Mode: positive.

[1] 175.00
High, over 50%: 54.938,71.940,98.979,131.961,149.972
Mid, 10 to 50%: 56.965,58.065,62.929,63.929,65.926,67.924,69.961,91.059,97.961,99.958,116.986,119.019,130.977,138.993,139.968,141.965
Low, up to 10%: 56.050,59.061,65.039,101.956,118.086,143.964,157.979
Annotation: Reads as inorganic or metal-containing ion. This scan alone may not settle the call. Retention time: 5.2 min.

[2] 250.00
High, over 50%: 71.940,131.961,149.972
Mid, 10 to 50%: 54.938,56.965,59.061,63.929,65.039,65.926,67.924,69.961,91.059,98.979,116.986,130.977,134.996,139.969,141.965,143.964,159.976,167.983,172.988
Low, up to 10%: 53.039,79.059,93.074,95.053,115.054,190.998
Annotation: Reads as inorganic or metal-containing ion. Retention time: 5.1 min.

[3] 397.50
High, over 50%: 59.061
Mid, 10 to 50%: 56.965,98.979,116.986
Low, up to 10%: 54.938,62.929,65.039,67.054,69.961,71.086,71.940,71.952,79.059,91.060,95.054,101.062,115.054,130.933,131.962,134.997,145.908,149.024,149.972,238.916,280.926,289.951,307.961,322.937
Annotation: Reads as inorganic or metal-containing ion. This scan alone may not settle the call. Retention time: 5.1 min.

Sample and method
Study organism: Air samples (PM2.5)
Acquired on: Q Exactive HF-X
Run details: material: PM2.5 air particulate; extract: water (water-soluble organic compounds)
Study: MCOH LC-Orbitrap HRMS ESI+ WSOC Dataset
Keywords: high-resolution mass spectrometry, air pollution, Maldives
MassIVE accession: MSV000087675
